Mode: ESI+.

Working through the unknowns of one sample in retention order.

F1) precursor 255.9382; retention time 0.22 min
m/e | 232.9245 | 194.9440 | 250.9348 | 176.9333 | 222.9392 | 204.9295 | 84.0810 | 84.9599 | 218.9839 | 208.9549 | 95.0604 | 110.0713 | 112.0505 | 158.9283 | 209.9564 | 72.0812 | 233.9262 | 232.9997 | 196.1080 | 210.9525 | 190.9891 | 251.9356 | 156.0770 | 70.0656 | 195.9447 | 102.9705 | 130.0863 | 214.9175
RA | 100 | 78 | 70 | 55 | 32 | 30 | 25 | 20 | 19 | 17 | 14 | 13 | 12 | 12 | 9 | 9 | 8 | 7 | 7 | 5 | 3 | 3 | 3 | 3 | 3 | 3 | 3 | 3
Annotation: Reads as inorganic or metal-containing ion. (p = 0.80)

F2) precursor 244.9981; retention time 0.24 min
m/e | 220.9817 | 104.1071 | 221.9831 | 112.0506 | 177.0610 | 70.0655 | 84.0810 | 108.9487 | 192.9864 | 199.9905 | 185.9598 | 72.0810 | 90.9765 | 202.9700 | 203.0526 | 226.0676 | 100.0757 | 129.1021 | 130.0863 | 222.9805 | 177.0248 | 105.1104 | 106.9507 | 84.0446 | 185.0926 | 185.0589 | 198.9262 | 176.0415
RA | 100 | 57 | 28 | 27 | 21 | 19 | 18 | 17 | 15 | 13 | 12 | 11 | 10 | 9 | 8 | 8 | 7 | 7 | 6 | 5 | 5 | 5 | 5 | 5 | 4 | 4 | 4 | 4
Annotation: No confident match or formula.

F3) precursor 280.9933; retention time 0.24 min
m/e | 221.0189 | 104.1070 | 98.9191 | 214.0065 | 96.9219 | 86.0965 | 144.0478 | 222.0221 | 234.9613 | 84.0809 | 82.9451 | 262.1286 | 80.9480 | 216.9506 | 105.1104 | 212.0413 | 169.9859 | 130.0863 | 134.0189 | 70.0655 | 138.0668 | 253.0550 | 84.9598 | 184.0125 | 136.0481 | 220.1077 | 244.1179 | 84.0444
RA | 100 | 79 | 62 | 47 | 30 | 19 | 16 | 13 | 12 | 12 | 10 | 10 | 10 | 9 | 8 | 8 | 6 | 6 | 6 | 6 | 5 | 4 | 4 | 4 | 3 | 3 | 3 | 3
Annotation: By mass alone: 70.0655 C4H8N+.

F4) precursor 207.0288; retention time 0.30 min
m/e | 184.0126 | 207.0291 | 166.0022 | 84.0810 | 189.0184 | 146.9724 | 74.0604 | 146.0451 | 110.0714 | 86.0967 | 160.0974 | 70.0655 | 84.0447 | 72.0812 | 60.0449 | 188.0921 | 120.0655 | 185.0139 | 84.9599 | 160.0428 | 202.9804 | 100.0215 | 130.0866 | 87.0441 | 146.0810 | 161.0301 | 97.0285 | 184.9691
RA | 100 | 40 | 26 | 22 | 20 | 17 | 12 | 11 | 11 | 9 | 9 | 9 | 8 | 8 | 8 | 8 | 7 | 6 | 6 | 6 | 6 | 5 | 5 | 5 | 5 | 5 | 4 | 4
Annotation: Precursor loses H2O to 189.0184. By mass alone: 74.0604 C3H8NO+, 60.0449 C2H6NO+.

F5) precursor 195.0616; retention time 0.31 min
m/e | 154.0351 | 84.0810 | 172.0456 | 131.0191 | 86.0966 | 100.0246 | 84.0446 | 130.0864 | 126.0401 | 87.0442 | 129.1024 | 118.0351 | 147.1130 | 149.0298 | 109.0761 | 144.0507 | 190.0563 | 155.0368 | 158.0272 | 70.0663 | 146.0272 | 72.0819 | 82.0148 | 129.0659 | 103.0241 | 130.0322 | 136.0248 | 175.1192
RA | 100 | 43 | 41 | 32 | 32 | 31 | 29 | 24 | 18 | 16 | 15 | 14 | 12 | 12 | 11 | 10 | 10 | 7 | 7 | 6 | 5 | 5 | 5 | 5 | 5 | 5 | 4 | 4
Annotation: By mass alone: 87.0442 C4H7O2+.

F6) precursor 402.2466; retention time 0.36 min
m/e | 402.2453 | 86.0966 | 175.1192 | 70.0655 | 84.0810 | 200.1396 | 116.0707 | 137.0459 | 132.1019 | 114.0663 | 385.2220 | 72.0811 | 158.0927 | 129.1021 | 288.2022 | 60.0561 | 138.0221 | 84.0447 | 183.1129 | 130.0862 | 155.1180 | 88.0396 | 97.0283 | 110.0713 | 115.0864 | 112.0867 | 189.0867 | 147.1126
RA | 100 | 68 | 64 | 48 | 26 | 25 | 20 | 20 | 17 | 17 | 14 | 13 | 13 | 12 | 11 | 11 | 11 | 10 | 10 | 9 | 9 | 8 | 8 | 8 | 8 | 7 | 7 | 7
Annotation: C16H32N7O5+; most likely C16H31N7O5 as [M+H]+. No structure assigned. Likely class: Polypeptides. (p = 0.97).
Chance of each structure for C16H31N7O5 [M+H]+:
10% Asn-Leu-Arg, CC(C)CC(NC(=O)C(N)CC(N)=O)C(=O)NC(CCCN=C(N)N)C(=O)O
7% asparagylisoleucylarginine, CCC(C)C(NC(=O)C(N)CC(N)=O)C(=O)NC(CCCN=C(N)N)C(=O)O
83% something else
Annotated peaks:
70.0655 C4H8N+
72.0811 C4H10N+
84.0447 C4H6NO+
84.0810 C5H10N+
86.0966 C5H12N+
88.0396 C3H6NO2+
97.0283 C5H5O2+
110.0713 C5H8N3+
112.0867 C5H10N3+
114.0663 C4H8N3O+
115.0864 C5H11N2O+
116.0707 C5H10NO2+
129.1021 C6H13N2O+
130.0862 C6H12NO2+
132.1019 C6H14NO2+
137.0459 C5H5N4O+
147.1126 C6H15N2O2+
155.1180 C8H15N2O+
158.0927 C6H12N3O2+
175.1192 C6H15N4O2+
183.1129 C9H15N2O2+
189.0867 C7H13N2O4+
200.1396 C9H18N3O2+
288.2022 C12H26N5O3+
402.2453 C16H32N7O5+ (precursor)

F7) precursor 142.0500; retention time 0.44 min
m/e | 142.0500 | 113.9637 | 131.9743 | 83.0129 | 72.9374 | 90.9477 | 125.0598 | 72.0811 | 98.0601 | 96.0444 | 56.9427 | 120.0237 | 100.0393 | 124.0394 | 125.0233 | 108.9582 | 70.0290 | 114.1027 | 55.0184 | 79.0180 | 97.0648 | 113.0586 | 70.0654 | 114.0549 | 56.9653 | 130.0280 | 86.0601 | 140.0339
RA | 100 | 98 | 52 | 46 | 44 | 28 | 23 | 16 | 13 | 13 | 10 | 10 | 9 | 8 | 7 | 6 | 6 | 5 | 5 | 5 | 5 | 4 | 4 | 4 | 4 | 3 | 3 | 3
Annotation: Best ion formula, uncertain: C6H8NO3+. Some main peaks are unassigned, so the spectrum may be mixed.

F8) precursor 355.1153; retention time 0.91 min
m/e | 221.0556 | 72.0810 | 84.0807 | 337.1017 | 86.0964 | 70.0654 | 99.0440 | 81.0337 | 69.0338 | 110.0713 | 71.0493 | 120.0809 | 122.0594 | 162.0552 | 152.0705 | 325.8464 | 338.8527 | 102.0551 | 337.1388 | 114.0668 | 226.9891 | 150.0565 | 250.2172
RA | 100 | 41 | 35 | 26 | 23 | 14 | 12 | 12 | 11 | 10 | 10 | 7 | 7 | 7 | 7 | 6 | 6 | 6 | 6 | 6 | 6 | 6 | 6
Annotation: By mass alone: 120.0809 C8H10N+, 110.0713 C5H8N3+, 102.0551 C4H8NO2+, 99.0440 C5H7O2+, 86.0964 C5H12N+, 84.0807 C5H10N+, 81.0337 C5H5O+, 72.0810 C4H10N+, 71.0493 C4H7O+, 70.0654 C4H8N+, 69.0338 C4H5O+. Ranked ion formulas (unconfirmed): C15H19N2O8+, score 0.30; C16H15N6O4+, score 0.13.

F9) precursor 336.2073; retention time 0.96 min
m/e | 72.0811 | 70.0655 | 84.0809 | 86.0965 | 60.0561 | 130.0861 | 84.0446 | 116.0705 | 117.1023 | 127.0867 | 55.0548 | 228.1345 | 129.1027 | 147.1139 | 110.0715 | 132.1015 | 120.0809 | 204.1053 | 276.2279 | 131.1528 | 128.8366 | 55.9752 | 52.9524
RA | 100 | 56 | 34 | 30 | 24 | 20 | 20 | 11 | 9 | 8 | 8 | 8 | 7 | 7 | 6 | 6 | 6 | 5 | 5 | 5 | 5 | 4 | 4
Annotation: Ranked ion formulas (unconfirmed): C21H26N3O+, score 0.52. Top candidate: [M+H]+ of C21H25N3O. Under C21H26N3O+: fragment formulas: 129.1027 C6H13N2O+, 127.0867 C6H11N2O+, 120.0809 C8H10N+, 117.1023 C5H13N2O+, 110.0715 C5H8N3+, 86.0965 C5H12N+, 84.0809 C5H10N+, 84.0446 C4H6NO+, 72.0811 C4H10N+, 70.0655 C4H8N+, 55.0548 C4H7+.

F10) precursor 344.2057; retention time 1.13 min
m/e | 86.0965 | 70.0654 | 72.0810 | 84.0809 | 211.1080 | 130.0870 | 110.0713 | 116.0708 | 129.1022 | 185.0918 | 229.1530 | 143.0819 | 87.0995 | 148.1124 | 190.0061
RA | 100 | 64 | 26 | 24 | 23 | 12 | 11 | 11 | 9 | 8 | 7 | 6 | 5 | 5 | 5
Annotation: By mass alone: 143.0819 C6H11N2O2+, 130.0870 C6H12NO2+, 129.1022 C6H13N2O+, 116.0708 C5H10NO2+, 110.0713 C5H8N3+, 86.0965 C5H12N+, 84.0809 C5H10N+, 72.0810 C4H10N+, 70.0654 C4H8N+.

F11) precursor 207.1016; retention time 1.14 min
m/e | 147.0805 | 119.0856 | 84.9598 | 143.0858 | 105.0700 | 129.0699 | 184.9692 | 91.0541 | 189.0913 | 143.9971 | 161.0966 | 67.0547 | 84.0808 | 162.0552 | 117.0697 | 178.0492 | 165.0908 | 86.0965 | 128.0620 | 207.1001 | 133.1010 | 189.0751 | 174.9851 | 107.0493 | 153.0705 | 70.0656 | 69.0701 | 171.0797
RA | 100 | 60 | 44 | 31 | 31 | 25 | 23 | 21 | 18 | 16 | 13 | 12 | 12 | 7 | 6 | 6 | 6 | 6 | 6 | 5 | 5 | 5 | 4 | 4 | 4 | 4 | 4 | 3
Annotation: Precursor loses H2O to 189.0913, CH2O2 to 161.0966, C2H4O2 to 147.0805, CH2O2 + H2O to 143.0858. By mass alone: 143.0858 C11H11+, 133.1010 C10H13+, 129.0699 C10H9+, 119.0856 C9H11+, 117.0697 C9H9+, 105.0700 C8H9+, 91.0541 C7H7+, 86.0965 C5H12N+, 84.0808 C5H10N+, 67.0547 C5H7+.

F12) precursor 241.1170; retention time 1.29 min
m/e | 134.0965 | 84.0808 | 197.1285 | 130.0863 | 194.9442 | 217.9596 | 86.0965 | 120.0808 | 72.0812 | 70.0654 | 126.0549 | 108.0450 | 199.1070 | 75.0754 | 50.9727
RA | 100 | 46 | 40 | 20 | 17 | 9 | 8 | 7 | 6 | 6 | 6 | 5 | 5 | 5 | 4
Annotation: C11H17N2O4+; most likely C11H16N2O4 as [M+H]+. No structure assigned. Likely class: Carboxylic acids and derivatives. (p = 0.88).
Chance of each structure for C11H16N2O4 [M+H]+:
12% NC(CCCCn1cccc1C(=O)O)C(=O)O (in silico)
88% something else
Annotated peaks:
70.0654 C4H8N+
72.0812 C4H10N+
84.0808 C5H10N+
86.0965 C5H12N+
108.0450 C6H6NO+
120.0808 C8H10N+
126.0549 C6H8NO2+
130.0863 C6H12NO2+
134.0965 C9H12N+
197.1285 C10H17N2O2+ loss of CO2
199.1070 C9H15N2O3+ loss of C2H2O

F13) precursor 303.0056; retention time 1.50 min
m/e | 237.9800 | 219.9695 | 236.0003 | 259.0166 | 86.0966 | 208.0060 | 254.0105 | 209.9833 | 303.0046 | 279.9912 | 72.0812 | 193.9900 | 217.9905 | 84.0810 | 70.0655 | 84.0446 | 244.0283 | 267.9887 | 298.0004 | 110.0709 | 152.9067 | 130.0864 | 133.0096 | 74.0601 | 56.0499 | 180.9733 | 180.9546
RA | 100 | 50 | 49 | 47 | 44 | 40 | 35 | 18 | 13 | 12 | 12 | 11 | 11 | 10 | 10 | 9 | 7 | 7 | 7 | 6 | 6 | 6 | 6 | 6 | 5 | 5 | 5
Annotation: Probably not a sample metabolite as such: iron adduct ion, FeC12H11N2O4+. (p = 0.75)

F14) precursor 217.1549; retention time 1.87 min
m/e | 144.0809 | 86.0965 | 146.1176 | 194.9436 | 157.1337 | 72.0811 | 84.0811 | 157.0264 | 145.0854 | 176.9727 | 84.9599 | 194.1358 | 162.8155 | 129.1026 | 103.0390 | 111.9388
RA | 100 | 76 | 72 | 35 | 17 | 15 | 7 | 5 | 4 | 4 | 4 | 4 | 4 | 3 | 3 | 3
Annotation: C10H21N2O3+; most likely C10H20N2O3 as [M+H]+. No structure assigned. Likely class: Carboxylic acids and derivatives. (p = 0.89).
Annotated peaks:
72.0811 C4H10N+
84.0811 C5H10N+
86.0965 C5H12N+
146.1176 C7H16NO2+ loss of C3H5NO
157.1337 C8H17N2O+ loss of C2H4O2

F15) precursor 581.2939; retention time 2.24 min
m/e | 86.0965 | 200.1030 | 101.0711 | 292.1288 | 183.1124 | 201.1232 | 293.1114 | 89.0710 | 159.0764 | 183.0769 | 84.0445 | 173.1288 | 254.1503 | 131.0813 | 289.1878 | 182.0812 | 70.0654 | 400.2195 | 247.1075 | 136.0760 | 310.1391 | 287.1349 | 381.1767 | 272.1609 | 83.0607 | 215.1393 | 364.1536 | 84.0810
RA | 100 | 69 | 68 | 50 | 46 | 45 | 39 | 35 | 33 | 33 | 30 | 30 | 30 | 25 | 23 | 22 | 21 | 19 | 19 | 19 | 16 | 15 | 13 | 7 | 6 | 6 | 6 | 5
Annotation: By mass alone: 159.0764 C6H11N2O3+, 136.0760 C8H10NO+, 131.0813 C5H11N2O2+, 101.0711 C4H9N2O+, 89.0710 C3H9N2O+, 86.0965 C5H12N+, 84.0445 C4H6NO+, 83.0607 C4H7N2+, 70.0654 C4H8N+.

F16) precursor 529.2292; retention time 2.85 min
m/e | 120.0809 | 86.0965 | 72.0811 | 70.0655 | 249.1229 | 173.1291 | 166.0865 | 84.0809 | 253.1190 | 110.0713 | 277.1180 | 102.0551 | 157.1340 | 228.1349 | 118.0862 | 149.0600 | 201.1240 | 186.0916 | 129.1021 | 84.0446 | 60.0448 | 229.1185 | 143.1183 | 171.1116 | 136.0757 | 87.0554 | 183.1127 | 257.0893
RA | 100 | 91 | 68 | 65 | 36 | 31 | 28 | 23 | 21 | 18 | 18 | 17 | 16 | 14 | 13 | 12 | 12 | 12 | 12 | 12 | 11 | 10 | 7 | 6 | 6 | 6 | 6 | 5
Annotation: C26H33N4O8+; most likely C26H32N4O8 as [M+H]+. No structure assigned. (p = 0.84).
Chance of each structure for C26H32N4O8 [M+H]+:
10% NC(Cc1ccccc1)C(=O)NC(CCC(=O)O)C(=O)NC(CO)C(=O)NC(Cc1ccccc1)C(=O)O (in silico)
3% NC(Cc1ccccc1)C(=O)NC(CCC(=O)O)C(=O)NC(Cc1ccccc1)C(=O)NC(CO)C(=O)O (in silico)
87% something else
Annotated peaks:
60.0448 C2H6NO+
70.0655 C4H8N+
72.0811 C4H10N+
84.0446 C4H6NO+
84.0809 C5H10N+
86.0965 C5H12N+
87.0554 C3H7N2O+
102.0551 C4H8NO2+
110.0713 C5H8N3+
118.0862 C5H12NO2+
120.0809 C8H10N+
129.1021 C6H13N2O+
136.0757 C8H10NO+
143.1183 C7H15N2O+
149.0600 C9H9O2+
157.1340 C8H17N2O+
166.0865 C9H12NO2+
173.1291 C8H17N2O2+
183.1127 C9H15N2O2+
186.0916 C12H12NO+
201.1240 C9H17N2O3+
228.1349 C10H18N3O3+
229.1185 C10H17N2O4+
249.1229 C13H17N2O3+
253.1190 C12H17N2O4+
277.1180 C14H17N2O4+

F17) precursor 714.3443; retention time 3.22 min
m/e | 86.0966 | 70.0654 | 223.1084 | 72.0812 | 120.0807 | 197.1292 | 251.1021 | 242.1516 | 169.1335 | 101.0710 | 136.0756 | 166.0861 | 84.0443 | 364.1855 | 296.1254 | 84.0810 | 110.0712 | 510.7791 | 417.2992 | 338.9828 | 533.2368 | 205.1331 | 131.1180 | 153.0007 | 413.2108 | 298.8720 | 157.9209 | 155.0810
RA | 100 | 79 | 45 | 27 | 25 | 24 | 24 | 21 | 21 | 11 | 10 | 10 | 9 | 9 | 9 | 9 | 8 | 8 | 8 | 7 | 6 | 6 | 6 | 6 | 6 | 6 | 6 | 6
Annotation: C34H48N7O10+; most likely C34H47N7O10 as [M+H]+. No structure assigned. Likely class: Polypeptides. A better scan would help confirm this. (p = 0.82).
Chance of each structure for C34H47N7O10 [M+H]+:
13% CC(C)CC(NC(=O)C(N)C(C)O)C(=O)NC(Cc1ccc(O)cc1)C(=O)NCC(=O)NC(Cc1ccccc1)C(=O)NC(CC(N)=O)C(=O)O (in silico)
87% something else
Annotated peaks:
70.0654 C4H8N+
72.0812 C4H10N+
84.0443 C4H6NO+
84.0810 C5H10N+
86.0966 C5H12N+
101.0710 C4H9N2O+
110.0712 C5H8N3+
120.0807 C8H10N+
131.1180 C6H15N2O+
136.0756 C8H10NO+
155.0810 C7H11N2O2+
166.0861 C9H12NO2+
169.1335 C9H17N2O+
197.1292 C10H17N2O2+
205.1331 C12H17N2O+
223.1084 C11H15N2O3+
251.1021 C12H15N2O4+

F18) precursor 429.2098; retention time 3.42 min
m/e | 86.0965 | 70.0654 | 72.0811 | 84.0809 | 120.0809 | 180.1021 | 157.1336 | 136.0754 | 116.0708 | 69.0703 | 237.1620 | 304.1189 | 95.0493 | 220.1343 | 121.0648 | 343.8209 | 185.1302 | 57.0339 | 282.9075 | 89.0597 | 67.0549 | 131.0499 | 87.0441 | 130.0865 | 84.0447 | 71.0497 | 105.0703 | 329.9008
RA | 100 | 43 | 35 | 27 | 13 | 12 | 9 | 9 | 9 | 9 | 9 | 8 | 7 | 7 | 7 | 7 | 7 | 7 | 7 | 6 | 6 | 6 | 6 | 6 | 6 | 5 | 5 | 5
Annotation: By mass alone: 157.1336 C8H17N2O+, 130.0865 C6H12NO2+, 121.0648 C8H9O+, 120.0809 C8H10N+, 116.0708 C5H10NO2+, 105.0703 C8H9+, 95.0493 C6H7O+, 89.0597 C4H9O2+, 87.0441 C4H7O2+, 86.0965 C5H12N+, 84.0809 C5H10N+, 84.0447 C4H6NO+, 72.0811 C4H10N+, 71.0497 C4H7O+, 70.0654 C4H8N+, 69.0703 C5H9+, 67.0549 C5H7+, 57.0339 C3H5O+.

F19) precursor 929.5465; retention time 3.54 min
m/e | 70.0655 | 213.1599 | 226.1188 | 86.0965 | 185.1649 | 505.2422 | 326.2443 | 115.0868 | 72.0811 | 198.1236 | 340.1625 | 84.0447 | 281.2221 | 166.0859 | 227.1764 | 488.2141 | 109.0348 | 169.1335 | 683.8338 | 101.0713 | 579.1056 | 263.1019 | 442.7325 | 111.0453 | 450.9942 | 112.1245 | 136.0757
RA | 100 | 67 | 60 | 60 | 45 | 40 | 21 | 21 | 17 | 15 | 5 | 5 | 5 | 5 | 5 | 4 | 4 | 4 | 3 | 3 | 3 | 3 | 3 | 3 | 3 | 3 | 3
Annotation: By mass alone: 115.0868 C5H11N2O+, 86.0965 C5H12N+, 84.0447 C4H6NO+, 72.0811 C4H10N+, 70.0655 C4H8N+.
